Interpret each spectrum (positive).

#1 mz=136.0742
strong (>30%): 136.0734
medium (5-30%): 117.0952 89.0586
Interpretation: Ion formula probably C6H11NNaO+. A better scan would help confirm this. It comes off at 79 s.

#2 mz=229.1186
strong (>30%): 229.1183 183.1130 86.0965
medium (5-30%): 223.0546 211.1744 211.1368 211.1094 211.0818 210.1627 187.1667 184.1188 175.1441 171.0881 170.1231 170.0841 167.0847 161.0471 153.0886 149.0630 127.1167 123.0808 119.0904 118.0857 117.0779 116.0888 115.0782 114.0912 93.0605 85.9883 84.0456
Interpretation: Ion formula probably C10H17N2O4+. It comes off at 73 s.
Chance of each structure for C10H16N2O4 [M+H]+: Pyroglutamylvaline, CC(C)C(NC(=O)C1CCC(=O)N1)C(=O)O: 0.20 | other: 0.80
Annotated peaks: 84.0456 C4H6NO+ (loss of C6H11NO3) | 85.9883 C2NO3+ (loss of C8H17NO) | 86.0965 C5H12N+ (loss of C5H5NO4) | 114.0912 C6H12NO+ (loss of C4H5NO3) | 118.0857 C5H12NO2+ (loss of C5H5NO2) | 123.0808 C8H11O+ (loss of C2H6N2O3) | 153.0886 C4H13N2O4+ (loss of C6H4) | 183.1130 C9H15N2O2+ (loss of CH2O2) | 211.1094 C10H15N2O3+ (loss of H2O) | 229.1183 precursor

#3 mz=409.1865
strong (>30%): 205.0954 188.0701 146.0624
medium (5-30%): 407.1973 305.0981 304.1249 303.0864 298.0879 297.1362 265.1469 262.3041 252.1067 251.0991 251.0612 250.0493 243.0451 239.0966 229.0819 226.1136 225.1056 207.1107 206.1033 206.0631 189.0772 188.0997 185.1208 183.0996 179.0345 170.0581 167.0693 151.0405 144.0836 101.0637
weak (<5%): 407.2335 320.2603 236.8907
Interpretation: Ion formula probably C22H25N4O4+. It comes off at 76 s.
Annotated peaks: 151.0405 C8H7O3+ | 167.0693 C9H11O3+ | 188.0701 C11H10NO2+ | 189.0772 C9H9N4O+ | 250.0493 C15H8NO3+ (loss of C7H17N3O) | 265.1469 C16H17N4+ (loss of C6H8O4) | 298.0879 C20H12NO2+ (loss of C2H13N3O2)

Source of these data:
Organism: Homo sapiens
MS platform: maXis
Sample metadata: clinical group: healthy; material: skin swab, armpit; time: Week 10; method: reverse phase C18, positive ESI, Maxis Impact II
Dataset: Lululemon clothes study
Accession: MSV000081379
